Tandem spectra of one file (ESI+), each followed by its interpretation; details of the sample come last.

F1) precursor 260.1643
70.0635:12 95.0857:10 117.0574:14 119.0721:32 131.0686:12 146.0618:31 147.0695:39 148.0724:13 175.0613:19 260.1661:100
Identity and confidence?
Likely formula C16H21NO2 ([M+H]+, ion C16H22NO2+). It comes off at 868 s.

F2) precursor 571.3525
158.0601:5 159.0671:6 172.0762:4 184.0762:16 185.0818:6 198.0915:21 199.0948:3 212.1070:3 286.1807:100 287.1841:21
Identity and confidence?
Likely formula C18H23NO2 ([2M+H]+, ion C36H47N2O4+). Another ion of the same compound would help confirm this. (p = 0.77). It comes off at 868 s.
Annotated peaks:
286.1807 C18H24NO2+
198.0915 C13H12NO+
184.0762 C12H10NO+
172.0762 C11H10NO+
158.0601 C10H8NO+

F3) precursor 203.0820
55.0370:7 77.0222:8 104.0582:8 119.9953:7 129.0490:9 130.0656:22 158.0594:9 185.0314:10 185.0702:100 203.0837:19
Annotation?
Likely Vasicinone, O=c1c2ccccc2nc2n1CCC2O (C11H10N2O2, [M+H]+). Likely class: Diazanaphthalenes. (p = 0.84). It comes off at 869 s.
Annotated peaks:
203.0837 C11H11N2O2+ precursor
185.0702 C11H9N2O+
158.0594 C10H8NO+
130.0656 C9H8N+
Ranked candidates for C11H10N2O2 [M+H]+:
Vasicinone, O=c1c2ccccc2nc2n1CCC2O, p=84%
not listed, p=16%

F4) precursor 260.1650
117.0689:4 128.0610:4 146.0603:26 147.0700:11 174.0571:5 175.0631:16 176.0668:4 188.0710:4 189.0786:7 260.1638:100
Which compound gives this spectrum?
[M+H]+ of C16H21NO2; a weak lead is 2-heptyl-3-hydroxy-4(1H)-Quinolone, CCCCCCCc1nc2ccccc2c(O)c1O or something close to it. Likely class: Quinolines and derivatives. (p = 0.58). It comes off at 869 s.
Annotated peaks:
260.1638 C16H22NO2+ precursor
189.0786 C11H11NO2+•
188.0710 C11H10NO2+
175.0631 C10H9NO2+•
146.0603 C9H8NO+
Ranked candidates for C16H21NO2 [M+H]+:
2-heptyl-3-hydroxy-4(1H)-Quinolone, CCCCCCCc1nc2ccccc2c(O)c1O, p=34%
not listed, p=66%

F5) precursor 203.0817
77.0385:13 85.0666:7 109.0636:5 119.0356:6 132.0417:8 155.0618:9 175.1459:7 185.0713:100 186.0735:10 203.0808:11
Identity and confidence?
Likely Vasicinone, O=c1c2ccccc2nc2n1CCC2O (C11H10N2O2, [M+H]+). Likely class: Diazanaphthalenes. A better scan would help confirm this. (p = 0.83). It comes off at 869 s.
Annotated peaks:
203.0808 C11H11N2O2+ precursor
185.0713 C11H9N2O+
77.0385 C6H5+ phenyl
Ranked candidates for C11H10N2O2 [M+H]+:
Vasicinone, O=c1c2ccccc2nc2n1CCC2O, p=83%
not listed, p=17%

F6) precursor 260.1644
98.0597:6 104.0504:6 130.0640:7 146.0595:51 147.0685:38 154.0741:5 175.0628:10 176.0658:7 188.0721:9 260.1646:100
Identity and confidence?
[M+H]+ of C16H21NO2; a weak lead is 2-heptyl-3-hydroxy-4(1H)-Quinolone, CCCCCCCc1nc2ccccc2c(O)c1O or something close to it. A better scan would help confirm this. (p = 0.54). It comes off at 869 s.
Annotated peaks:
260.1646 C16H22NO2+ precursor
175.0628 C10H9NO2+•
147.0685 C9H9NO+•
146.0595 C9H8NO+
104.0504 C7H6N+
98.0597 C5H8NO+
Ranked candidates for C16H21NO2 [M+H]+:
2-heptyl-3-hydroxy-4(1H)-Quinolone, CCCCCCCc1nc2ccccc2c(O)c1O, p=30%
not listed, p=70%

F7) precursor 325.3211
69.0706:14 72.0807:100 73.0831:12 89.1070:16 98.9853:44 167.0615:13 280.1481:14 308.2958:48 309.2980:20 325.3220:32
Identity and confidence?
Likely formula C20H40N2O ([M+H]+, ion C20H41N2O+). (p = 0.79). It comes off at 870 s.
Annotated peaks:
325.3220 C20H41N2O+ precursor
308.2958 C20H38NO+
89.1070 C4H13N2+
72.0807 C4H10N+
69.0706 C5H9+

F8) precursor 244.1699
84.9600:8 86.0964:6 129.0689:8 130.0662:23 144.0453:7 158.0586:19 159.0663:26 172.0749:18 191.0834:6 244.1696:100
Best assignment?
Composition C16H22NO+; not identified further. It comes off at 870 s.

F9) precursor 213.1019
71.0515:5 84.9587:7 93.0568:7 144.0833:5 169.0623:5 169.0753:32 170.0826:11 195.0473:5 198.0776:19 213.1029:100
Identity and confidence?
Composition C13H13N2O+; not identified further. A better scan would help confirm this. It comes off at 871 s.

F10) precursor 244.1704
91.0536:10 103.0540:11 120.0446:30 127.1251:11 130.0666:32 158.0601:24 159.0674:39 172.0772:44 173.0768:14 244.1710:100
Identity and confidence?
Composition C16H22NO+; not identified further. A better scan would help confirm this. It comes off at 871 s.

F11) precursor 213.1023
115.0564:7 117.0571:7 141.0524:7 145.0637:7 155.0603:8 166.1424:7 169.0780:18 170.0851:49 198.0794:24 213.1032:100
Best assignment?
Composition C13H13N2O+; not identified further. A better scan would help confirm this. It comes off at 873 s.

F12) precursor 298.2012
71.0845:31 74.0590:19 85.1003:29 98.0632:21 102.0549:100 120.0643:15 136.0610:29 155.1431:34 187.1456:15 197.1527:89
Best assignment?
Composition C16H28NO4+; not identified further. A better scan would help confirm this. It comes off at 873 s.

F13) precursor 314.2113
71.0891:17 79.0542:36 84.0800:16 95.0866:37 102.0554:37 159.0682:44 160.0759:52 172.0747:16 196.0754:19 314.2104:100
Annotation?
Ion formula probably C20H28NO2+. It comes off at 874 s.

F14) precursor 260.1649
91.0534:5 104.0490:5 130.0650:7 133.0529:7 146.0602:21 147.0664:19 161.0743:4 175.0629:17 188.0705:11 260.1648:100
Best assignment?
Tentatively 2-heptyl-3-hydroxy-4(1H)-Quinolone, CCCCCCCc1nc2ccccc2c(O)c1O (C16H21NO2, [M+H]+). Likely class: Quinolines and derivatives. (p = 0.68). It comes off at 874 s.
Annotated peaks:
260.1648 C16H22NO2+ precursor
188.0705 C11H10NO2+
175.0629 C10H9NO2+•
146.0602 C9H8NO+
133.0529 C8H7NO+•
130.0650 C9H8N+
104.0490 C7H6N+
91.0534 C7H7+
Ranked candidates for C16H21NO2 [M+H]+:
2-heptyl-3-hydroxy-4(1H)-Quinolone, CCCCCCCc1nc2ccccc2c(O)c1O, p=68%
not listed, p=32%

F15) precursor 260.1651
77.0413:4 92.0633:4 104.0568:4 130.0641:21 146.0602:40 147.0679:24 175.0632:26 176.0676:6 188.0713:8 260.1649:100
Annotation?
Likely formula C16H21NO2 ([M+H]+, ion C16H22NO2+). A better scan would help confirm this. (p = 0.91). It comes off at 875 s.
Annotated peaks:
260.1649 C16H22NO2+ precursor
188.0713 C11H10NO2+
175.0632 C10H9NO2+•
147.0679 C9H9NO+•
146.0602 C9H8NO+
Ranked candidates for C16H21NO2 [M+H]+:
2-heptyl-3-hydroxy-4(1H)-Quinolone, CCCCCCCc1nc2ccccc2c(O)c1O, p=34%
not listed, p=66%

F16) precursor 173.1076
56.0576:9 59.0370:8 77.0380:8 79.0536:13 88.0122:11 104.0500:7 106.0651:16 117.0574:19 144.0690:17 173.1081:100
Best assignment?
Ion formula probably C11H13N2+. (p = 0.88). It comes off at 875 s.
Annotated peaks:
173.1081 C11H13N2+ precursor
144.0690 C9H8N2+•
117.0574 C8H7N+•
106.0651 C7H8N+
104.0500 C7H6N+
79.0536 C6H7+
77.0380 C6H5+

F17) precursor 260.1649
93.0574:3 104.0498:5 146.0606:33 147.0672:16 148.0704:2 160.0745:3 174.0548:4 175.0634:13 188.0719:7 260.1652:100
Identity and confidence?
Tentatively 2-heptyl-3-hydroxy-4(1H)-Quinolone, CCCCCCCc1nc2ccccc2c(O)c1O (C16H21NO2, [M+H]+). Likely class: Quinolines and derivatives. (p = 0.67). It comes off at 875 s.
Annotated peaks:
260.1652 C16H22NO2+ precursor
175.0634 C10H9NO2+•
174.0548 C10H8NO2+
147.0672 C9H9NO+•
146.0606 C9H8NO+
104.0498 C7H6N+
Ranked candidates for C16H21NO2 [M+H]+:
2-heptyl-3-hydroxy-4(1H)-Quinolone, CCCCCCCc1nc2ccccc2c(O)c1O, p=67%
not listed, p=33%

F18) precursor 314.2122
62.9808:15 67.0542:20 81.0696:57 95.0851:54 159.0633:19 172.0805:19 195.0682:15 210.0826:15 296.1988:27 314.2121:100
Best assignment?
Ion formula probably C20H28NO2+. It comes off at 876 s.

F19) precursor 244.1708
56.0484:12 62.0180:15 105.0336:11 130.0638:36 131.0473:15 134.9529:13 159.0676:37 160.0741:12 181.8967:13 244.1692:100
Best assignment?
Ion formula probably C16H22NO+. A better scan would help confirm this. It comes off at 876 s.

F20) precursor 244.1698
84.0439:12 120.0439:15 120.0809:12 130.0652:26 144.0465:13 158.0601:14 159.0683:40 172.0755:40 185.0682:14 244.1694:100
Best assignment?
Likely formula C16H21NO ([M+H]+, ion C16H22NO+). A better scan would help confirm this. (p = 0.81). It comes off at 877 s.
Annotated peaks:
244.1694 C16H22NO+ precursor
172.0755 C11H10NO+
159.0683 C10H9NO+•
158.0601 C10H8NO+
130.0652 C9H8N+
120.0809 C8H10N+
120.0439 C7H6NO+
84.0439 C4H6NO+
Ranked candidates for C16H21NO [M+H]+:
HHQ, CCCCCCCc1cc(=O)c2ccccc2[nH]1, p=13%
not listed, p=87%

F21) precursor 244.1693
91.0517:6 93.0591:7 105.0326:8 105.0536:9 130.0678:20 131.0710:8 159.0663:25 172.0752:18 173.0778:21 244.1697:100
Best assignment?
Likely formula C16H21NO ([M+H]+, ion C16H22NO+). It comes off at 877 s.

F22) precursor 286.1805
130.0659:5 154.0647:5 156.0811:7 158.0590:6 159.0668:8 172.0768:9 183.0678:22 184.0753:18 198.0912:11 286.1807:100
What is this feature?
Candidate ion formulas, none certain: C18H24NO2+ 0.71. The first would be C18H23NO2 as [M+H]+. If C18H24NO2+: fragment formulas: 198.0912 C13H12NO+, 184.0753 C12H10NO+, 172.0768 C11H10NO+, 156.0811 C11H10N+, 154.0647 C11H8N+, 130.0659 C9H8N+. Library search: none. It comes off at 880 s.

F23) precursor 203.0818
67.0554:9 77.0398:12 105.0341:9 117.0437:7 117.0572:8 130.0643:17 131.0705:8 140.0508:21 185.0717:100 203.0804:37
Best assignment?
Tentatively Vasicinone, O=c1c2ccccc2nc2n1CCC2O (C11H10N2O2, [M+H]+). A better scan would help confirm this. (p = 0.54). It comes off at 880 s.
Annotated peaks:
203.0804 C11H11N2O2+ precursor
185.0717 C11H9N2O+
130.0643 C9H8N+
105.0341 C7H5O+
Ranked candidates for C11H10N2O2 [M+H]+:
Vasicinone, O=c1c2ccccc2nc2n1CCC2O, p=54%
not listed, p=46%

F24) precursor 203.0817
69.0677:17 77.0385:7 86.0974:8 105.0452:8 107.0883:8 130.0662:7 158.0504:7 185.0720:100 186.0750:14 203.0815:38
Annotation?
Likely Vasicinone, O=c1c2ccccc2nc2n1CCC2O (C11H10N2O2, [M+H]+). Likely class: Diazanaphthalenes. A better scan would help confirm this. (p = 0.83). It comes off at 881 s.
Annotated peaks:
203.0815 C11H11N2O2+ precursor
185.0720 C11H9N2O+
130.0662 C9H8N+
105.0452 C6H5N2+
77.0385 C6H5+ phenyl
Ranked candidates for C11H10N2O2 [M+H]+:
Vasicinone, O=c1c2ccccc2nc2n1CCC2O, p=83%
not listed, p=17%

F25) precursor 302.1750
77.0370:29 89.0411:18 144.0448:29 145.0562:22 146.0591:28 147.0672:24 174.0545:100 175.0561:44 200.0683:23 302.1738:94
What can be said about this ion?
Likely formula C18H23NO3 ([M+H]+, ion C18H24NO3+). (p = 0.77). It comes off at 882 s.
Annotated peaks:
302.1738 C18H24NO3+ precursor
174.0545 C10H8NO2+
147.0672 C9H9NO+•
146.0591 C9H8NO+
144.0448 C9H6NO+
Ranked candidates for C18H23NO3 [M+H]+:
CCOC(=O)c1c(C)n(C2CCCCC2)c2ccc(O)cc12, p=19%
O=c1[nH]c2ccccc2c(O)c1CCCC1CCCC(O)C1 (in silico), p=4%
not listed, p=77%

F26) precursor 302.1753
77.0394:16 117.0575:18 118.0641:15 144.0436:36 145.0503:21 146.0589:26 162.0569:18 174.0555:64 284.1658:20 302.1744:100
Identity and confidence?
Composition C18H24NO3+; not identified further. It comes off at 882 s.

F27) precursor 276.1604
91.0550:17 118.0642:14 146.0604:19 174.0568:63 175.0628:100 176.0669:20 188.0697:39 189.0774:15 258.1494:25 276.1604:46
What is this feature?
Likely formula C16H21NO3 ([M+H]+, ion C16H22NO3+). Likely class: Quinolines and derivatives. (p = 0.79). It comes off at 885 s.
Annotated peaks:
276.1604 C16H22NO3+ precursor
258.1494 C16H20NO2+
188.0697 C11H10NO2+
175.0628 C10H9NO2+•
146.0604 C9H8NO+
118.0642 C8H8N+
91.0550 C7H7+
Ranked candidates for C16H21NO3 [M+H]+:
3-hydroxy-2-(7-hydroxyheptyl)-1H-quinolin-4-one, OCCCCCCCc1nc2ccccc2c(O)c1O (in silico), p=5%
CCCC(O)CCCc1nc2ccccc2c(O)c1O (in silico), p=5%
not listed, p=90%

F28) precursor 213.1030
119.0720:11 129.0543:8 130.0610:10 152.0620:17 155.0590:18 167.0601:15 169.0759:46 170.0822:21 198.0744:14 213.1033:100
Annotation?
Likely formula C13H12N2O ([M+H]+, ion C13H13N2O+). It comes off at 885 s.

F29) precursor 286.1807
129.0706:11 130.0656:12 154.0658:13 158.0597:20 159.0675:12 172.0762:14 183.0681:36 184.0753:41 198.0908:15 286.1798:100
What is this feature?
Candidate ion formulas, none certain: C18H24NO2+ 0.82. The first would be C18H23NO2 as [M+H]+. If C18H24NO2+: fragments: 198.0908 C13H12NO+, 184.0753 C12H10NO+, 172.0762 C11H10NO+, 158.0597 C10H8NO+, 154.0658 C11H8N+, 130.0656 C9H8N+, 129.0706 C10H9+. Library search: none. It comes off at 885 s.

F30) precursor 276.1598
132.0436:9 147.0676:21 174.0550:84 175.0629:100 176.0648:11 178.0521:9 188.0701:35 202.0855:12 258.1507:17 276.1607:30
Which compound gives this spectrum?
Likely formula C16H21NO3 ([M+H]+, ion C16H22NO3+). Likely class: Quinolines and derivatives. (p = 0.90). It comes off at 885 s.
Annotated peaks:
276.1607 C16H22NO3+ precursor
202.0855 C12H12NO2+
188.0701 C11H10NO2+
175.0629 C10H9NO2+•
174.0550 C10H8NO2+
147.0676 C9H9NO+•
132.0436 C8H6NO+
Ranked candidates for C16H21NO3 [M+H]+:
3-hydroxy-2-(7-hydroxyheptyl)-1H-quinolin-4-one, OCCCCCCCc1nc2ccccc2c(O)c1O (in silico), p=11%
CCCC(O)CCCc1nc2ccccc2c(O)c1O (in silico), p=4%
not listed, p=85%

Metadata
Species: Pseudomonas aeruginosa
Mass spectrometer: timsTOF Pro
Medium: LB medium
Method: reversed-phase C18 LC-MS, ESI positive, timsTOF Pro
Extract: methanol
Material: bacterial cell pellet
Strain: isolate F2030
Time: grown to OD600 about 2
Data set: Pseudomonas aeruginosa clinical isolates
